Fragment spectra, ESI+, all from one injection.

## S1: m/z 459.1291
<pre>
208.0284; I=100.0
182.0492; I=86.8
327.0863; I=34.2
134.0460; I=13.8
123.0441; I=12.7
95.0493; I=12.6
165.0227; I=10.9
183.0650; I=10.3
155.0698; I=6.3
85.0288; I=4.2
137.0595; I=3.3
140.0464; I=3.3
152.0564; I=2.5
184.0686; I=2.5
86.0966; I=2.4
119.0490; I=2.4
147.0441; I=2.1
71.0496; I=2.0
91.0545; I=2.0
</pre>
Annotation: [M+H]+ of C16H22N6O8S, probably CSc1nc(NC(=O)NC(C(=O)O)C(C)O)c2ncn(C3OC(CO)C(O)C3O)c2n1. (p = 0.71). CE 27.5.
Peak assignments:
183.0650 C9H11O4+
155.0698 C8H11O3+
134.0460 C5H4N5+
123.0441 C7H7O2+
95.0493 C6H7O+
85.0288 C4H5O2+
Possible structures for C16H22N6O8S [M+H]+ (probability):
CSc1nc(NC(=O)NC(C(=O)O)C(C)O)c2ncn(C3OC(CO)C(O)C3O)c2n1: 0.71
other: 0.29

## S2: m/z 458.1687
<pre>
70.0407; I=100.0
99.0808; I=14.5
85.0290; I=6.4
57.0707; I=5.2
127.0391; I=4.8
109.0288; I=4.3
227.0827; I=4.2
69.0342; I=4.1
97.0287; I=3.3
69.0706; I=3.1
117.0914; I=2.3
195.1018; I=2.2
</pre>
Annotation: Tentatively CC(C)(C)C(OC1OC(CO)C(O)C(O)C1O)C(Oc1ccc(Cl)cc1)n1cncn1 or a related isomer (C20H28ClN3O7, [M+H]+). (p = 0.50). CE 27.5.
Peak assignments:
127.0391 C6H7O3+
109.0288 C6H5O2+
99.0808 C6H11O+
85.0290 C4H5O2+
69.0342 C4H5O+
57.0707 C4H9+
Possible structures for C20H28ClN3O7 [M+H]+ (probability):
CC(C)(C)C(OC1OC(CO)C(O)C(O)C1O)C(Oc1ccc(Cl)cc1)n1cncn1: 0.39
other: 0.61

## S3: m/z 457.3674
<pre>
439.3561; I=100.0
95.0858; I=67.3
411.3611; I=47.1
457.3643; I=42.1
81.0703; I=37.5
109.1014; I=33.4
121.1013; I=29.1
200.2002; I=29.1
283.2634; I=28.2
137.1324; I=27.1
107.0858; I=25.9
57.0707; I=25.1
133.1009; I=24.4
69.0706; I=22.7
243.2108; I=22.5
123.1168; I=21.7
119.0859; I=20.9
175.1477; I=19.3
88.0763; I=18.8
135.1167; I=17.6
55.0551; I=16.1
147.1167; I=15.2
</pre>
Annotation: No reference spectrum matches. No confident formula. Neutral losses: H2O to 439.3561, CH2O2 to 411.3611. By mass alone: 147.1167 C11H15+, 137.1324 C10H17+, 135.1167 C10H15+, 133.1009 C10H13+, 123.1168 C9H15+, 121.1013 C9H13+, 119.0859 C9H11+, 109.1014 C8H13+, 107.0858 C8H11+, 95.0858 C7H11+, 88.0763 C4H10NO+, 81.0703 C6H9+, 69.0706 C5H9+. CE 27.5.

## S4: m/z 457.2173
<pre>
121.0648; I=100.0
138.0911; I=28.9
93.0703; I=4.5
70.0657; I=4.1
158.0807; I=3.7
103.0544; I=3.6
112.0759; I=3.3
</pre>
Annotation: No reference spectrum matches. Tentative formulas, best first: C21H33N2O9+ (100% of fragment height). If C21H33N2O9+: fragments: 138.0911 C8H12NO+, 121.0648 C8H9O+, 93.0703 C7H9+, 70.0657 C4H8N+. CE 27.5.

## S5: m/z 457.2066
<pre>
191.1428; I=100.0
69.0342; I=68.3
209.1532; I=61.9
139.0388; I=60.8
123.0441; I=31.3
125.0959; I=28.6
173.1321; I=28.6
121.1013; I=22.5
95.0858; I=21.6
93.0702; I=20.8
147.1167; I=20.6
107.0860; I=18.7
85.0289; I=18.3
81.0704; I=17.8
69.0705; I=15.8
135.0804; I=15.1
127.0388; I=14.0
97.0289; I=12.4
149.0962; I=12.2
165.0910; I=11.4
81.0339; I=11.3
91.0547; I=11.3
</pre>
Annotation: C22H33O10+; most likely C22H32O10 as [M+H]+. No structure assigned. (p = 0.88). CE 27.5.
Peak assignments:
209.1532 C13H21O2+
191.1428 C13H19O+
173.1321 C13H17+
165.0910 C10H13O2+
149.0962 C10H13O+
147.1167 C11H15+
139.0388 C7H7O3+
135.0804 C9H11O+
127.0388 C6H7O3+
125.0959 C8H13O+
123.0441 C7H7O2+
121.1013 C9H13+
107.0860 C8H11+
97.0289 C5H5O2+
95.0858 C7H11+
93.0702 C7H9+
91.0547 C7H7+
85.0289 C4H5O2+
81.0704 C6H9+
81.0339 C5H5O+
69.0705 C5H9+
69.0342 C4H5O+
Possible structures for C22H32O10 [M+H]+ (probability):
CC1=CC(=O)CC(C)(C)C1C=CC(C)OC1OC(COC(=O)CC(=O)O)C(O)C(O)C1O (in silico): 0.11
other: 0.89

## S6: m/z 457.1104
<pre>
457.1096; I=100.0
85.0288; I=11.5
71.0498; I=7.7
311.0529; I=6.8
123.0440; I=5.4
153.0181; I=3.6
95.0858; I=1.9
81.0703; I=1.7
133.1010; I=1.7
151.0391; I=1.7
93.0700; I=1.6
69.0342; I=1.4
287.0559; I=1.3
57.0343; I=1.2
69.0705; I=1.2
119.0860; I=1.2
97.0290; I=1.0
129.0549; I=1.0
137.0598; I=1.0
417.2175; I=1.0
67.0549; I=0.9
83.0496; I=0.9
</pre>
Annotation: Tentatively Engeletin, CC1OC(OC2C(=O)c3c(O)cc(O)cc3OC2c2ccc(O)cc2)C(O)C(O)C1O or a related isomer (C21H22O10, [M+Na]+). (p = 0.58). CE 27.5.
Peak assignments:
457.1096 C21H22NaO10+ precursor
311.0529 C15H12NaO6+ (loss of C6H10O4)
287.0559 C15H11O6+ (loss of C6H11NaO4)
153.0181 C7H5O4+
151.0391 C8H7O3+
137.0598 C8H9O2+
133.1010 C10H13+
129.0549 C6H9O3+
123.0440 C7H7O2+
119.0860 C9H11+
97.0290 C5H5O2+
95.0858 C7H11+
93.0700 C7H9+
85.0288 C4H5O2+
83.0496 C5H7O+
81.0703 C6H9+
71.0498 C4H7O+
69.0705 C5H9+
69.0342 C4H5O+
67.0549 C5H7+
57.0343 C3H5O+
Possible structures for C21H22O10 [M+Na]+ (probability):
Engeletin, CC1OC(OC2C(=O)c3c(O)cc(O)cc3OC2c2ccc(O)cc2)C(O)C(O)C1O: 0.43
Aromadendrin 7-O-rhamnoside, CC1OC(Oc2cc(O)c3c(c2)OC(c2ccc(O)cc2)C(O)C3=O)C(O)C(O)C1O: 0.04
other: 0.53

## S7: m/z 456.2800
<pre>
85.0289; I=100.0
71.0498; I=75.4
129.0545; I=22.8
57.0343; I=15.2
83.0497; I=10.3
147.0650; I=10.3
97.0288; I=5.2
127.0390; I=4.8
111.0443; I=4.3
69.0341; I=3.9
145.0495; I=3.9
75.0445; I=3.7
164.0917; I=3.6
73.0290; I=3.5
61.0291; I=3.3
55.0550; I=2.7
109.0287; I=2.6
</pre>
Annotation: Tentatively CCCCCCCCOC1OC(COC2OC(C)C(O)C(O)C2O)C(O)C(O)C1O or a related isomer (C20H38O10, [M+NH4]+). Class: Fatty Acyls. (p = 0.50). CE 27.5.
Peak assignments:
147.0650 C6H11O4+
129.0545 C6H9O3+
127.0390 C6H7O3+
111.0443 C6H7O2+
97.0288 C5H5O2+
85.0289 C4H5O2+
83.0497 C5H7O+
71.0498 C4H7O+
57.0343 C3H5O+
Possible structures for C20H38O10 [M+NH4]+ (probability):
CCCCCCCCOC1OC(COC2OC(C)C(O)C(O)C2O)C(O)C(O)C1O: 0.07
CCCCCCCCOC1OC(CO)C(O)C(O)C1OC1OC(C)C(O)C(O)C1O: 0.04
CCCCCCCCOC1OC(CO)C(O)C(OC2OC(C)C(O)C(O)C2O)C1O: 0.03
other: 0.86

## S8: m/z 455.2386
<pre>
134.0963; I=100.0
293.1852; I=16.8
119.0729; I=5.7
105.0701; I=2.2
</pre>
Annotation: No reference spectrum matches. Tentative formulas, best first: C22H35N2O8+ (90% of fragment height). Neutral losses: C6H10O5 to 293.1852. By mass alone: 134.0963 C9H12N+. CE 27.5.

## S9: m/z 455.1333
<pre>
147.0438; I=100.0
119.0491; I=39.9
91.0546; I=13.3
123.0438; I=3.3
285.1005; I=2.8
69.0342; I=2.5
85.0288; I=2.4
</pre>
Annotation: Tentative composition C24H23O9+. (p = 0.79). CE 27.5.
Peak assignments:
147.0438 C9H7O2+
119.0491 C8H7O+
91.0546 C7H7+

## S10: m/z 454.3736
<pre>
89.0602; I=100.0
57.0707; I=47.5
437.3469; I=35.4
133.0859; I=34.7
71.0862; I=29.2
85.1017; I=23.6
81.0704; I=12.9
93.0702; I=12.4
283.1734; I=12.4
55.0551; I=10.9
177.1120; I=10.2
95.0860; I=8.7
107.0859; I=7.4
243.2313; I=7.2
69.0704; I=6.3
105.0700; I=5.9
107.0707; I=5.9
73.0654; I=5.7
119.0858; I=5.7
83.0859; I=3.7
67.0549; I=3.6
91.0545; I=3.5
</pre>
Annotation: Tentatively CCCCCCCCCCCOCCOCCOCCOCCOCCOCCO or a related isomer (C23H48O7, [M+NH4]+). (p = 0.59). CE 27.5.
Peak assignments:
437.3469 C23H49O7+ (loss of NH3)
243.2313 C15H31O2+
177.1120 C8H17O4+
133.0859 C6H13O3+
119.0858 C9H11+
107.0859 C8H11+
107.0707 C4H11O3+
105.0700 C8H9+
95.0860 C7H11+
93.0702 C7H9+
89.0602 C4H9O2+
85.1017 C6H13+
81.0704 C6H9+
73.0654 C4H9O+
71.0862 C5H11+
69.0704 C5H9+
57.0707 C4H9+
55.0551 C4H7+
Possible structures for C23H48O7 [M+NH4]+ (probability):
CCCCCCCCCCCOCCOCCOCCOCCOCCOCCO: 0.59
other: 0.41

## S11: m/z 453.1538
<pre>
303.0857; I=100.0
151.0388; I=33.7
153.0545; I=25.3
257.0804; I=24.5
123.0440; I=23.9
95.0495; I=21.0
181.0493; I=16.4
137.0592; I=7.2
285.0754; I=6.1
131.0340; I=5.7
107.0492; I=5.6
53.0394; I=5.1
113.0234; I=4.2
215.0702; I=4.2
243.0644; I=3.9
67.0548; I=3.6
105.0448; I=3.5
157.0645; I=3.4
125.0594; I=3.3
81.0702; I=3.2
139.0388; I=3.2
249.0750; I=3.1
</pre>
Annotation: Tentative composition C25H25O8+. (p = 0.76). CE 27.5.
Peak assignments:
303.0857 C16H15O6+ (loss of C9H10O2)
285.0754 C16H13O5+ (loss of C9H12O3)
257.0804 C15H13O4+ (loss of C10H12O4)
215.0702 C13H11O3+
181.0493 C9H9O4+
153.0545 C8H9O3+
151.0388 C8H7O3+
137.0592 C8H9O2+
131.0340 C5H7O4+
123.0440 C7H7O2+
113.0234 C5H5O3+
107.0492 C7H7O+
95.0495 C6H7O+
53.0394 C4H5+

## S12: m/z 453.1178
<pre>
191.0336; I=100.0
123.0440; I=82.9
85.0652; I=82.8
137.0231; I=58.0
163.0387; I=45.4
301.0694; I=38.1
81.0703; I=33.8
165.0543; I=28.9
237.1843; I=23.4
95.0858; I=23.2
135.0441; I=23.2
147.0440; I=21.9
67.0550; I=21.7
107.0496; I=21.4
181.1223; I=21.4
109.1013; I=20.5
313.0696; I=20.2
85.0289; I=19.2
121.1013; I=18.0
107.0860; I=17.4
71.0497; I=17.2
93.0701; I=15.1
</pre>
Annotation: C24H21O9+; most likely C24H20O9 as [M+H]+. No structure assigned. (p = 0.89). CE 27.5.
Peak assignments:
313.0696 C17H13O6+ (loss of C7H8O3)
191.0336 C10H7O4+
165.0543 C9H9O3+
163.0387 C9H7O3+
147.0440 C9H7O2+
137.0231 C7H5O3+
135.0441 C8H7O2+
123.0440 C7H7O2+
121.1013 C9H13+
109.1013 C8H13+
107.0860 C8H11+
107.0496 C7H7O+
95.0858 C7H11+
93.0701 C7H9+
85.0652 C5H9O+
85.0289 C4H5O2+
81.0703 C6H9+
71.0497 C4H7O+
67.0550 C5H7+
Possible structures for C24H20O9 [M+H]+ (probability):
Cinchonain-Ib, O=C1CC(c2ccc(O)c(O)c2)c2c(cc(O)c3c2OC(c2ccc(O)c(O)c2)C(O)C3)O1: 0.47
O=C1CC(c2ccc(O)c(O)c2)c2c(cc(O)c3c2OC(c2cc(O)cc(O)c2)C(O)C3)O1: 0.10
O=C1CC(c2ccc(O)c(O)c2)c2c(cc3c(c2O)CC(O)C(c2ccc(O)c(O)c2)O3)O1: 0.07
O=C1CC(c2ccc(O)c(O)c2)c2cc(O)c3c(c2O1)CC(O)C(c1ccc(O)c(O)c1)O3: 0.06
other: 0.30

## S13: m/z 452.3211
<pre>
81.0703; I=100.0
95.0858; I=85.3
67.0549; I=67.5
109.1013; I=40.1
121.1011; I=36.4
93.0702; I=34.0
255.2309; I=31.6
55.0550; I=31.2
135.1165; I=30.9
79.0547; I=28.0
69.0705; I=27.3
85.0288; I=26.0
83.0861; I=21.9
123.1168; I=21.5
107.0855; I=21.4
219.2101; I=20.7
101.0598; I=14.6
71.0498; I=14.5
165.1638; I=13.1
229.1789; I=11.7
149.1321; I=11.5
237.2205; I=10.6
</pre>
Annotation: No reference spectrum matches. Tentative formulas, best first: C22H46NO8+ (92% of fragment height); C26H46NO3S+ (92% of fragment height). If right, neutral C22H42O8, [M+NH4]+. If C22H46NO8+: fragment formulas: 237.2205 C16H29O+, 219.2101 C16H27+, 165.1638 C12H21+, 149.1321 C11H17+, 135.1165 C10H15+, 123.1168 C9H15+, 121.1011 C9H13+, 109.1013 C8H13+, 107.0855 C8H11+, 101.0598 C5H9O2+, 95.0858 C7H11+, 93.0702 C7H9+, 85.0288 C4H5O2+, 83.0861 C6H11+, 81.0703 C6H9+, 79.0547 C6H7+, 71.0498 C4H7O+, 69.0705 C5H9+, 67.0549 C5H7+, 55.0550 C4H7+. CE 27.5.

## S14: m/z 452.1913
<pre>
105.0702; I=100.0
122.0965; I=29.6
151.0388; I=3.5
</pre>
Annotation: Tentative composition C22H30NO9+. (p = 0.51). CE 27.5.
Peak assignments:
122.0965 C8H12N+
105.0702 C8H9+

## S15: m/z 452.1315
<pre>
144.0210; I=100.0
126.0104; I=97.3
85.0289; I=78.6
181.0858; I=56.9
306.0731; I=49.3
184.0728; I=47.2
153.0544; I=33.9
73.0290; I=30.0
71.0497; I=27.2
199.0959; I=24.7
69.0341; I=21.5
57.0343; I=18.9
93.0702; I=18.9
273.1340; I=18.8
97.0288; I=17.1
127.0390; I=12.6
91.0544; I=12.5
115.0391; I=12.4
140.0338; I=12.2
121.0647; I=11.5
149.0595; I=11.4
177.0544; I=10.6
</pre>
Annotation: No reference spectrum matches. Tentative formulas, best first: C17H27NO11P+ (96% of fragment height); C22H23NNaO8+ (96% of fragment height). Neutral losses: C6H10O4 to 306.0731. By mass alone: 140.0338 C6H6NO3+, 127.0390 C6H7O3+, 115.0391 C5H7O3+, 97.0288 C5H5O2+, 93.0702 C7H9+, 91.0544 C7H7+, 85.0289 C4H5O2+, 73.0290 C3H5O2+, 71.0497 C4H7O+, 69.0341 C4H5O+. CE 27.5.

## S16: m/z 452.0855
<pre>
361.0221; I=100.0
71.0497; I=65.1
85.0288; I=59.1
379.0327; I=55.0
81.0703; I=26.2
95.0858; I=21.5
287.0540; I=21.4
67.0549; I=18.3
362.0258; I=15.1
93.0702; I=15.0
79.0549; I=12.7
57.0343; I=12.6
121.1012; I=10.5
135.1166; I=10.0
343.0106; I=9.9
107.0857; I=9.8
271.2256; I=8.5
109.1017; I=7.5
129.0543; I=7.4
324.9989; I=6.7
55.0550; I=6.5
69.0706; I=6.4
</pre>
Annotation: Tentative composition C16H22NO12S+. (p = 0.51). CE 27.5.
Peak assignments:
379.0327 C13H15O11S+ (loss of C3H7NO)
361.0221 C13H13O10S+ (loss of C3H9NO2)
343.0106 C13H11O9S+ (loss of C3H11NO3)
287.0540 C15H11O6+ (loss of CH11NO6S)
135.1166 C10H15+
129.0543 C6H9O3+
121.1012 C9H13+
109.1017 C8H13+
107.0857 C8H11+
95.0858 C7H11+
93.0702 C7H9+
85.0288 C4H5O2+
81.0703 C6H9+
79.0549 C6H7+
71.0497 C4H7O+
69.0706 C5H9+
67.0549 C5H7+
57.0343 C3H5O+
55.0550 C4H7+

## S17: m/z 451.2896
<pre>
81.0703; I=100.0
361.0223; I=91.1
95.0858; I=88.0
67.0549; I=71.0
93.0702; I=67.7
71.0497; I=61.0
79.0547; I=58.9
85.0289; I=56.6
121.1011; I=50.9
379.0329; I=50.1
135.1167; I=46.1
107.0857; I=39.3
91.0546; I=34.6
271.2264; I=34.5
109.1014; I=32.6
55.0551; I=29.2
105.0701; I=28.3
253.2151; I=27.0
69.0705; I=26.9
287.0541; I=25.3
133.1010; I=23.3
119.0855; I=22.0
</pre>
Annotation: C22H43O9+; most likely C22H42O9 as [M+H]+. No structure assigned. (p = 0.76). CE 27.5.
Peak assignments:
271.2264 C16H31O3+ (loss of C6H12O6)
135.1167 C10H15+
133.1010 C10H13+
121.1011 C9H13+
119.0855 C9H11+
109.1014 C8H13+
107.0857 C8H11+
105.0701 C8H9+
95.0858 C7H11+
93.0702 C7H9+
91.0546 C7H7+
85.0289 C4H5O2+
81.0703 C6H9+
79.0547 C6H7+
71.0497 C4H7O+
69.0705 C5H9+
67.0549 C5H7+
55.0551 C4H7+

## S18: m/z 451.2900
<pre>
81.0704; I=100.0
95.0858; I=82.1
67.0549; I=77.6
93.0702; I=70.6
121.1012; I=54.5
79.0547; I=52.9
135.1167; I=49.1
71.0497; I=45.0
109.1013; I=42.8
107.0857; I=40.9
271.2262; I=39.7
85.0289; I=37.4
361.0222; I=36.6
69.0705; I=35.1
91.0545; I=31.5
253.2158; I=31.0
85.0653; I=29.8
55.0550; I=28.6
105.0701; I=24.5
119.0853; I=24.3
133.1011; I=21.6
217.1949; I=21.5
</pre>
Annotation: C22H43O9+; most likely C22H42O9 as [M+H]+. No structure assigned. (p = 0.77). CE 27.5.
Peak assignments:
271.2262 C16H31O3+ (loss of C6H12O6)
253.2158 C16H29O2+ (loss of C6H14O7)
217.1949 C16H25+
135.1167 C10H15+
133.1011 C10H13+
121.1012 C9H13+
119.0853 C9H11+
109.1013 C8H13+
107.0857 C8H11+
105.0701 C8H9+
95.0858 C7H11+
93.0702 C7H9+
91.0545 C7H7+
85.0653 C5H9O+
85.0289 C4H5O2+
81.0704 C6H9+
79.0547 C6H7+
71.0497 C4H7O+
69.0705 C5H9+
67.0549 C5H7+
55.0550 C4H7+

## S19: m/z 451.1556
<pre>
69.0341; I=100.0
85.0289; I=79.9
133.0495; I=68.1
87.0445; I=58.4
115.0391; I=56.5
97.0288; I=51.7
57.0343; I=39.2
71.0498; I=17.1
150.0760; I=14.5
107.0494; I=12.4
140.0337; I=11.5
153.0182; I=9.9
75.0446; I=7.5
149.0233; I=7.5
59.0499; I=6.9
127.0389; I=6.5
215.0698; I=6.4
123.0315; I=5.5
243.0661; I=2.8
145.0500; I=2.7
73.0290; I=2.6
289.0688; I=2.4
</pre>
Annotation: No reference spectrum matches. Tentative formulas, best first: C17H27N2O12+ (100% of fragment height). If right, neutral C17H26N2O12, [M+H]+. If C17H27N2O12+: main product ions: 215.0698 C13H11O3+, 153.0182 C7H5O4+, 150.0760 C5H12NO4+, 149.0233 C8H5O3+, 140.0337 C6H6NO3+, 133.0495 C5H9O4+, 127.0389 C6H7O3+, 115.0391 C5H7O3+, 107.0494 C7H7O+, 97.0288 C5H5O2+, 87.0445 C4H7O2+, 85.0289 C4H5O2+, 75.0446 C3H7O2+, 71.0498 C4H7O+, 69.0341 C4H5O+, 59.0499 C3H7O+, 57.0343 C3H5O+. CE 27.5.

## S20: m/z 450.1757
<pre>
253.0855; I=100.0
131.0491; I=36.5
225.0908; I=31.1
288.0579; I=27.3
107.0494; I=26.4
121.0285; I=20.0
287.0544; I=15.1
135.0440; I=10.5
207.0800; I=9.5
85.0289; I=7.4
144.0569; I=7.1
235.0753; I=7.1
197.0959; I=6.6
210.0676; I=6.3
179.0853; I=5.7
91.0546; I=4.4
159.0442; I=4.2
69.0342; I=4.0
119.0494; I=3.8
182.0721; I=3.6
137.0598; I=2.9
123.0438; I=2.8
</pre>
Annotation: C22H28NO9+; most likely C22H24O9 as [M+NH4]+. No structure assigned. (p = 0.86). CE 27.5.
Peak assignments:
287.0544 C15H11O6+ (loss of C7H17NO3)
253.0855 C16H13O3+ (loss of C6H15NO6)
235.0753 C16H11O2+
225.0908 C15H13O2+
207.0800 C15H11O+
197.0959 C14H13O+
179.0853 C14H11+
159.0442 C10H7O2+
135.0440 C8H7O2+
131.0491 C9H7O+
121.0285 C7H5O2+
107.0494 C7H7O+
91.0546 C7H7+
85.0289 C4H5O2+
69.0342 C4H5O+

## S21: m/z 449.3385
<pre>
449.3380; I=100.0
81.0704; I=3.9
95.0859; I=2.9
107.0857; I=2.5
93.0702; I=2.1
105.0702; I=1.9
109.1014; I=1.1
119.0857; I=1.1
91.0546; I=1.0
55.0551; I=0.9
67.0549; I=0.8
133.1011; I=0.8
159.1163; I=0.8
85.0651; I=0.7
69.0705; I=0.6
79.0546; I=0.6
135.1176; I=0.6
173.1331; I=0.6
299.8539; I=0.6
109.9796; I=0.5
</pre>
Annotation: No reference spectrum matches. Tentative formulas, best first: C26H45N2O4+ (88% of fragment height); C24H50O5P+ (88% of fragment height). By mass alone: 173.1331 C13H17+, 159.1163 C12H15+, 135.1176 C10H15+, 133.1011 C10H13+, 119.0857 C9H11+, 109.1014 C8H13+, 107.0857 C8H11+, 105.0702 C8H9+, 95.0859 C7H11+, 93.0702 C7H9+, 91.0546 C7H7+, 85.0651 C5H9O+, 81.0704 C6H9+, 79.0546 C6H7+, 69.0705 C5H9+, 67.0549 C5H7+. Commonly read as 91.0546 (benzyl or tropylium), though other structures fit. CE 27.5.

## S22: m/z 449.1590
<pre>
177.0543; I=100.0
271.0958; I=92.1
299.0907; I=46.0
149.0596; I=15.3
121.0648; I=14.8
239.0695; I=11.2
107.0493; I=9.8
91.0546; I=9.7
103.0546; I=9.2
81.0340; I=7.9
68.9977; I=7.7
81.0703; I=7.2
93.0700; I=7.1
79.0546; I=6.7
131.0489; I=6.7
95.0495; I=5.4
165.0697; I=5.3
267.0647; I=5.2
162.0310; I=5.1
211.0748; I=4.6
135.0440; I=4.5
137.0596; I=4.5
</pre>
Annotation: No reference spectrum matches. Tentative formulas, best first: C26H25O7+ (100% of fragment height). If C26H25O7+: fragment formulas: 299.0907 C17H15O5+, 271.0958 C16H15O4+, 267.0647 C16H11O4+, 239.0695 C15H11O3+, 211.0748 C14H11O2+, 177.0543 C10H9O3+, 165.0697 C13H9+, 149.0596 C9H9O2+, 137.0596 C8H9O2+, 135.0440 C8H7O2+, 131.0489 C9H7O+, 121.0648 C8H9O+, 107.0493 C7H7O+, 103.0546 C8H7+, 95.0495 C6H7O+, 93.0700 C7H9+, 91.0546 C7H7+, 81.0703 C6H9+, 81.0340 C5H5O+, 79.0546 C6H7+, 68.9977 C3HO2+. CE 27.5.

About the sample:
Organism listed for the study: Cercis glabra
MS platform: Q Exactive
Study: Reference metabolome of Cercis glabra, several tissues, redundant spectra removed
